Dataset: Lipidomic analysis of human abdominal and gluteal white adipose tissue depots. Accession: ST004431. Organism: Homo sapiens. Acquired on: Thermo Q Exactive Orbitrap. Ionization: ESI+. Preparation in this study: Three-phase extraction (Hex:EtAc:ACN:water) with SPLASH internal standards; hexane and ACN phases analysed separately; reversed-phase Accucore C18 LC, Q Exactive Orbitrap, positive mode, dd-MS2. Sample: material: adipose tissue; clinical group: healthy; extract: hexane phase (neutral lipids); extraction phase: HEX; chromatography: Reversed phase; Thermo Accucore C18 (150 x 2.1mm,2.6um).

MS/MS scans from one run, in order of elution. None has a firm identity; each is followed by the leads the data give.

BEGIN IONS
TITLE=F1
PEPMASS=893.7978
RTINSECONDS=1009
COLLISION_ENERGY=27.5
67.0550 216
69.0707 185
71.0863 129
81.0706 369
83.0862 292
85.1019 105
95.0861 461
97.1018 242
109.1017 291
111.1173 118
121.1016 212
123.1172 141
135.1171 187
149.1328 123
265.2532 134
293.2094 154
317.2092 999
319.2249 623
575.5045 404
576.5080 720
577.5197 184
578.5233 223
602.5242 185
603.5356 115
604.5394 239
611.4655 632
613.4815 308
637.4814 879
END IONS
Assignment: Ion formula probably C55H106NO7+. What was isolated is the M+1 isotope of that ion. The spectrum may be mixed.

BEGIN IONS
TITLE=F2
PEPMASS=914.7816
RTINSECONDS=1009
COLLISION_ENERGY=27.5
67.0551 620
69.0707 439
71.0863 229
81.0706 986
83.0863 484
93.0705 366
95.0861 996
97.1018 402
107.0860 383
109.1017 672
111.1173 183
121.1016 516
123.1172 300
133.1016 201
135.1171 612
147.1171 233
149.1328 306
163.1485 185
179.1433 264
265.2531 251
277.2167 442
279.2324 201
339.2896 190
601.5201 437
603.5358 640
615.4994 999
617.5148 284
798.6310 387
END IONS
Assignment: Ion formula probably C57H104NO7+.
Peak assignments: 67.0551 C5H7+; 69.0707 C5H9+; 71.0863 C5H11+; 81.0706 C6H9+; 83.0863 C6H11+; 93.0705 C7H9+; 95.0861 C7H11+; 97.1018 C7H13+; 107.0860 C8H11+; 109.1017 C8H13+; 111.1173 C8H15+; 133.1016 C10H13+; 147.1171 C11H15+; 163.1485 C12H19+; 179.1433 C12H19O+; 265.2531 C18H33O+; 277.2167 C18H29O2+; 279.2324 C18H31O2+; 601.5201 C39H69O4+; 603.5358 C39H71O4+; 615.4994 C39H67O5+; 617.5148 C39H69O5+

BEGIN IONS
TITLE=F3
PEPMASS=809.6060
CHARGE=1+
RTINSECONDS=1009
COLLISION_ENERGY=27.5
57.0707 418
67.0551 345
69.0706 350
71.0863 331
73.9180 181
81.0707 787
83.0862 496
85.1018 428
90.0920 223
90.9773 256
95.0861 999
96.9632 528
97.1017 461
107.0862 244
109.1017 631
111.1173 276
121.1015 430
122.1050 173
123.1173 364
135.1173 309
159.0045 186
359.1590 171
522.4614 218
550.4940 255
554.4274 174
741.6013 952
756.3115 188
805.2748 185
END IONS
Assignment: Ion formula probably C49H86KO6+.
Peak assignments: 57.0707 C4H9+; 67.0551 C5H7+; 69.0706 C5H9+; 71.0863 C5H11+; 81.0707 C6H9+; 83.0862 C6H11+; 85.1018 C6H13+; 95.0861 C7H11+; 97.1017 C7H13+; 107.0862 C8H11+; 109.1017 C8H13+; 111.1173 C8H15+

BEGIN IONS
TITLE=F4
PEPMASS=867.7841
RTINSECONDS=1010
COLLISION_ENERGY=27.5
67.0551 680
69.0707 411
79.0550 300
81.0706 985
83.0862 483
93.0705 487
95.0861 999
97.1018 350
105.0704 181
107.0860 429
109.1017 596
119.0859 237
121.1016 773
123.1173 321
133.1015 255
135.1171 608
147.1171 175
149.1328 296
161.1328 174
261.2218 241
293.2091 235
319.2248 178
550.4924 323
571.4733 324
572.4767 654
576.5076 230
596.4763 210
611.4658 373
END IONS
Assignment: Ion formula probably C53H104NO7+. The spectrum may be mixed.

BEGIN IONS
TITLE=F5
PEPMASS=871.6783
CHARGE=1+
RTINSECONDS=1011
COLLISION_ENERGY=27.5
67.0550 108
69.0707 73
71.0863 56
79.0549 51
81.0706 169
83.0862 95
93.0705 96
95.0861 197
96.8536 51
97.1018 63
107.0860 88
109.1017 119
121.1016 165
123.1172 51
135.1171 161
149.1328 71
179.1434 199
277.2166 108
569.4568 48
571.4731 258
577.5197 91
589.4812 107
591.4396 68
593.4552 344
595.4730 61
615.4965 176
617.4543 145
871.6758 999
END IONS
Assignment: Fragments with one fitting formula: 109.1017 C8H13+, 107.0860 C8H11+, 97.1018 C7H13+, 95.0861 C7H11+, 93.0705 C7H9+, 83.0862 C6H11+, 81.0706 C6H9+, 79.0549 C6H7+, 71.0863 C5H11+, 69.0707 C5H9+, 67.0550 C5H7+.

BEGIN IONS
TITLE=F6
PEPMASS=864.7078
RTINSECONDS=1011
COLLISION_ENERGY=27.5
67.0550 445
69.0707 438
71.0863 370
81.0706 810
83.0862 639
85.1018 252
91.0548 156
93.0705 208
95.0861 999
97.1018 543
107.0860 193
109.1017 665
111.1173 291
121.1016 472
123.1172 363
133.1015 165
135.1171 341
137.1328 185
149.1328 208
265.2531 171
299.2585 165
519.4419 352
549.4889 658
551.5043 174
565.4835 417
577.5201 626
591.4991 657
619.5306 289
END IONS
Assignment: Ion formula probably C55H94NO6+. The spectrum may be mixed.
Peak assignments: 67.0550 C5H7+; 69.0707 C5H9+; 71.0863 C5H11+; 81.0706 C6H9+; 83.0862 C6H11+; 85.1018 C6H13+; 91.0548 C7H7+; 93.0705 C7H9+; 95.0861 C7H11+; 97.1018 C7H13+; 107.0860 C8H11+; 109.1017 C8H13+; 111.1173 C8H15+; 133.1015 C10H13+; 265.2531 C18H33O+; 299.2585 C18H35O3+; 519.4419 C33H59O4+; 549.4889 C35H65O4+; 551.5043 C35H67O4+; 565.4835 C35H65O5+; 577.5201 C37H69O4+; 591.4991 C37H67O5+; 619.5306 C39H71O5+

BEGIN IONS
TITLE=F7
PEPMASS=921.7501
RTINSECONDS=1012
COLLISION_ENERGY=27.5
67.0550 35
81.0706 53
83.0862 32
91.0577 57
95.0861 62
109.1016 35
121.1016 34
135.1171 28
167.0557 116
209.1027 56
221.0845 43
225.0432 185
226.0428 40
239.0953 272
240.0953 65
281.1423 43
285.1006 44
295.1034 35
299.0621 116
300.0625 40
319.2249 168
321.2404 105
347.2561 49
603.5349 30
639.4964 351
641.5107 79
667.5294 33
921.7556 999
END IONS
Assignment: Ion formula probably C57H102NaO7+. This scan alone may not settle the call. The spectrum may be mixed.

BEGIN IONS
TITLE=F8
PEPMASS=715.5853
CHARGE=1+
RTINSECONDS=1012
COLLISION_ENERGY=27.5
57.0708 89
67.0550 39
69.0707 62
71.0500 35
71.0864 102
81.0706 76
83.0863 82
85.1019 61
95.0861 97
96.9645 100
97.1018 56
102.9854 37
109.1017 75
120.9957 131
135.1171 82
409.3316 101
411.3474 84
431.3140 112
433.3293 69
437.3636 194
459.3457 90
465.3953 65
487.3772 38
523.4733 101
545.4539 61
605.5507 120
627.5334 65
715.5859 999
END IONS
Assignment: Likely formula C43H80O6 ([M+Na]+, ion C43H80NaO6+). This scan alone may not settle the call.
Peak assignments: 57.0708 C4H9+; 67.0550 C5H7+; 69.0707 C5H9+; 71.0500 C4H7O+; 71.0864 C5H11+; 81.0706 C6H9+; 83.0863 C6H11+; 85.1019 C6H13+; 95.0861 C7H11+; 97.1018 C7H13+; 109.1017 C8H13+; 409.3316 C23H46NaO4+; 411.3474 C23H48NaO4+; 431.3140 C25H44NaO4+; 459.3457 C27H48NaO4+; 487.3772 C29H52NaO4+; 605.5507 C37H74NaO4+ (C6H6O2 lost); 627.5334 C39H72NaO4+ (C4H8O2 lost); 715.5859 C43H80NaO6+ (precursor)

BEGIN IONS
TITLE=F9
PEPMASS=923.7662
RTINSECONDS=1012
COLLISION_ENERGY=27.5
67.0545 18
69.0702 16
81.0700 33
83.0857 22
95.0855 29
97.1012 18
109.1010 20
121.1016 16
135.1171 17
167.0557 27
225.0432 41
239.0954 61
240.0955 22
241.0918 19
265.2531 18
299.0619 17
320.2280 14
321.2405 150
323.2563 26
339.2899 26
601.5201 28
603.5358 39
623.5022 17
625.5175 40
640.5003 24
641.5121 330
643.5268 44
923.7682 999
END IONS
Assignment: Ion formula probably C57H104NaO7+.

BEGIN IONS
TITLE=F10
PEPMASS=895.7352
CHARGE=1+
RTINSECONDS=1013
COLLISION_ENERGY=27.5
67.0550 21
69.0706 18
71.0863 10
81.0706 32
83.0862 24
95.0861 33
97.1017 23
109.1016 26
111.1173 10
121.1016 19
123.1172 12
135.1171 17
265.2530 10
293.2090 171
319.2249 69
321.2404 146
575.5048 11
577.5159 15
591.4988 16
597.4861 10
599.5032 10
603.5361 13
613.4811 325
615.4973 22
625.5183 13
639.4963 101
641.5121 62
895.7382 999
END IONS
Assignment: Ion formula probably C55H100NaO7+.
Peak assignments: 67.0550 C5H7+; 69.0706 C5H9+; 81.0706 C6H9+; 83.0862 C6H11+; 95.0861 C7H11+; 97.1017 C7H13+; 109.1016 C8H13+; 319.2249 C18H32NaO3+; 321.2404 C18H34NaO3+; 591.4988 C35H68NaO5+; 613.4811 C37H66NaO5+; 615.4973 C37H68NaO5+; 895.7382 C55H100NaO7+ (precursor)

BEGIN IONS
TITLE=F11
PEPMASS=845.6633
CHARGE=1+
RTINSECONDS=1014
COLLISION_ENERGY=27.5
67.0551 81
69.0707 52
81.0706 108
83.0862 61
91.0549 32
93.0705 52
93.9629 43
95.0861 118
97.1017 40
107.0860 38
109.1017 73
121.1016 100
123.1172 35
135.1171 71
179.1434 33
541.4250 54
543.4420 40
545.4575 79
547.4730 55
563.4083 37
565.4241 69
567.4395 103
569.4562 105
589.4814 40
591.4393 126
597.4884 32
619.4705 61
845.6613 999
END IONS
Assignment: Fragments with one fitting formula: 109.1017 C8H13+, 107.0860 C8H11+, 97.1017 C7H13+, 95.0861 C7H11+, 93.0705 C7H9+, 91.0549 C7H7+, 83.0862 C6H11+, 81.0706 C6H9+, 69.0707 C5H9+, 67.0551 C5H7+.

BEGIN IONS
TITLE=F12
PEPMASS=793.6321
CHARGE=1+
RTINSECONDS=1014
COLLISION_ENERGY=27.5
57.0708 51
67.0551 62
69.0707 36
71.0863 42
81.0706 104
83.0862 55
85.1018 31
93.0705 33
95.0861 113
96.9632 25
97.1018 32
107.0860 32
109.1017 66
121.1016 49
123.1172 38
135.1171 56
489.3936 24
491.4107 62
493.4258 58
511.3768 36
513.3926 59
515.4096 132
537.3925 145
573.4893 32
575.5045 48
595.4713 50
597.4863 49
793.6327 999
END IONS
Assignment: Likely formula C49H86O6 ([M+Na]+, ion C49H86NaO6+). This scan alone may not settle the call.
Peak assignments: 57.0708 C4H9+; 67.0551 C5H7+; 69.0707 C5H9+; 71.0863 C5H11+; 81.0706 C6H9+; 83.0862 C6H11+; 85.1018 C6H13+; 93.0705 C7H9+; 95.0861 C7H11+; 97.1018 C7H13+; 107.0860 C8H11+; 109.1017 C8H13+; 489.3936 C29H54NaO4+; 511.3768 C31H52NaO4+; 513.3926 C31H54NaO4+; 515.4096 C31H56NaO4+; 537.3925 C33H54NaO4+; 595.4713 C37H64NaO4+ (C12H22O2 lost); 597.4863 C37H66NaO4+ (C12H20O2 lost); 793.6327 C49H86NaO6+ (precursor)

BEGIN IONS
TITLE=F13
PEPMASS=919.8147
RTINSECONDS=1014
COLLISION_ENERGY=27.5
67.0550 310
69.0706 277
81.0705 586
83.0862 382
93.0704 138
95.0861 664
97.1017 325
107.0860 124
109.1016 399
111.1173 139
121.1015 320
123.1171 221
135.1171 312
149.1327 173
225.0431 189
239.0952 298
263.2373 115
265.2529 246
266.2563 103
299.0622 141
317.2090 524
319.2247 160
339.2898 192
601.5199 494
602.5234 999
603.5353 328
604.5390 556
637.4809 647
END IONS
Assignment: Ion formula probably C57H108NO7+. What was isolated is the M+1 isotope of that ion.

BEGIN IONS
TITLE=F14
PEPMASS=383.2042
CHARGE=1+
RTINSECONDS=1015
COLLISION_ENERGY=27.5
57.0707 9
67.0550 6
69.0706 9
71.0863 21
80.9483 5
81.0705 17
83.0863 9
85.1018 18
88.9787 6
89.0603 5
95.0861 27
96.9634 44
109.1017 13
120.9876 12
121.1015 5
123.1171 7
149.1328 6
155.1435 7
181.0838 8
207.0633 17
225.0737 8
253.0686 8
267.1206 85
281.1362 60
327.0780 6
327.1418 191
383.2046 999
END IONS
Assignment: The ion is C18H32NaO7+.

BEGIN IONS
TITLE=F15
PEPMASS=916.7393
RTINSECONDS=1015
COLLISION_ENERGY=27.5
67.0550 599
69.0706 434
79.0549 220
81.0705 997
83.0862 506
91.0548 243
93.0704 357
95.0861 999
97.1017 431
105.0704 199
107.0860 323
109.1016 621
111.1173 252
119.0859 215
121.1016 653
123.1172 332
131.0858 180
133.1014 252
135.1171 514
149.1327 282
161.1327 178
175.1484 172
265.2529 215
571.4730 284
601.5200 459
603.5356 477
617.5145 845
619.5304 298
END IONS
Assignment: Ion formula probably C59H98NO6+. The spectrum may be mixed.
Peak assignments: 67.0550 C5H7+; 69.0706 C5H9+; 79.0549 C6H7+; 81.0705 C6H9+; 83.0862 C6H11+; 91.0548 C7H7+; 93.0704 C7H9+; 95.0861 C7H11+; 97.1017 C7H13+; 105.0704 C8H9+; 107.0860 C8H11+; 109.1016 C8H13+; 111.1173 C8H15+; 119.0859 C9H11+; 131.0858 C10H11+; 133.1014 C10H13+; 161.1327 C12H17+; 175.1484 C13H19+; 571.4730 C37H63O4+; 601.5200 C39H69O4+; 603.5356 C39H71O4+; 619.5304 C39H71O5+

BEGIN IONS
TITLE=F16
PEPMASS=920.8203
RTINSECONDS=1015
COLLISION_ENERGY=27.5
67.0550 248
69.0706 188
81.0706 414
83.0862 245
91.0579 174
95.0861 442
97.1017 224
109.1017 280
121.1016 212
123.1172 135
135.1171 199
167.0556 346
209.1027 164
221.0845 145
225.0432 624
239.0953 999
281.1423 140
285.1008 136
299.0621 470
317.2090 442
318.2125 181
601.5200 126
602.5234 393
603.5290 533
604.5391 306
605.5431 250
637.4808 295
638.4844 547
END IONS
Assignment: Ion formula probably C57H108NO7+. What was isolated is the M+2 isotope of that ion. The spectrum may be mixed.

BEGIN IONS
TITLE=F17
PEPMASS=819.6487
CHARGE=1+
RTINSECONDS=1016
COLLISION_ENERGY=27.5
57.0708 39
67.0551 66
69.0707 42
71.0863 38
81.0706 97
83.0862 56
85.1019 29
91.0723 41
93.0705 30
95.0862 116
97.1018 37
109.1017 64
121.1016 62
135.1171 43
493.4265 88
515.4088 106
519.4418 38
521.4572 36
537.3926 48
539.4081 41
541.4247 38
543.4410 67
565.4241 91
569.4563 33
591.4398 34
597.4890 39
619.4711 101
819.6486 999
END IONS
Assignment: Ion formula probably C51H88NaO6+.
Peak assignments: 57.0708 C4H9+; 67.0551 C5H7+; 69.0707 C5H9+; 71.0863 C5H11+; 81.0706 C6H9+; 83.0862 C6H11+; 85.1019 C6H13+; 93.0705 C7H9+; 95.0862 C7H11+; 97.1018 C7H13+; 109.1017 C8H13+; 515.4088 C31H56NaO4+; 537.3926 C33H54NaO4+; 539.4081 C33H56NaO4+; 541.4247 C33H58NaO4+; 543.4410 C33H60NaO4+; 565.4241 C35H58NaO4+; 569.4563 C35H62NaO4+; 591.4398 C37H60NaO4+; 619.4711 C39H64NaO4+; 819.6486 C51H88NaO6+ (precursor)

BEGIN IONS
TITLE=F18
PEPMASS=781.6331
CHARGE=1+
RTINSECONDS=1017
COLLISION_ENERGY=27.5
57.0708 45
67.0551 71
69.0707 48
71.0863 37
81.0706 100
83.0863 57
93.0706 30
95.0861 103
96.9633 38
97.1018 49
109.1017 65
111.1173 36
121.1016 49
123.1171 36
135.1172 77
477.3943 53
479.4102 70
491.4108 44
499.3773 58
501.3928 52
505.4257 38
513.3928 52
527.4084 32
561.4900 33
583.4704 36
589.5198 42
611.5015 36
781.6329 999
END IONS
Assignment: Ion formula probably C48H86NaO6+.
Peak assignments: 57.0708 C4H9+; 67.0551 C5H7+; 69.0707 C5H9+; 71.0863 C5H11+; 81.0706 C6H9+; 83.0863 C6H11+; 93.0706 C7H9+; 95.0861 C7H11+; 97.1018 C7H13+; 109.1017 C8H13+; 111.1173 C8H15+; 477.3943 C28H54NaO4+; 499.3773 C30H52NaO4+; 501.3928 C30H54NaO4+; 505.4257 C30H58NaO4+; 513.3928 C31H54NaO4+; 527.4084 C32H56NaO4+; 583.4704 C36H64NaO4+ (C12H22O2 lost); 781.6329 C48H86NaO6+ (precursor)

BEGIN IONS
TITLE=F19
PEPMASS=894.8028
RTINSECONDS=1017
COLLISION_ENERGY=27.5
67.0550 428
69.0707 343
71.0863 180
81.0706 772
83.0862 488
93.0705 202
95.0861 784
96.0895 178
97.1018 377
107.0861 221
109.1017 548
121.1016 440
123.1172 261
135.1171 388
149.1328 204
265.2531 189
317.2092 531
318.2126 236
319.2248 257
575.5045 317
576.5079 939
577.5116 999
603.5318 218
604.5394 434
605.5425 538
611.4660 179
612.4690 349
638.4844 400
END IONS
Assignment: Ion formula probably C55H106NO7+. What was isolated is the M+2 isotope of that ion.
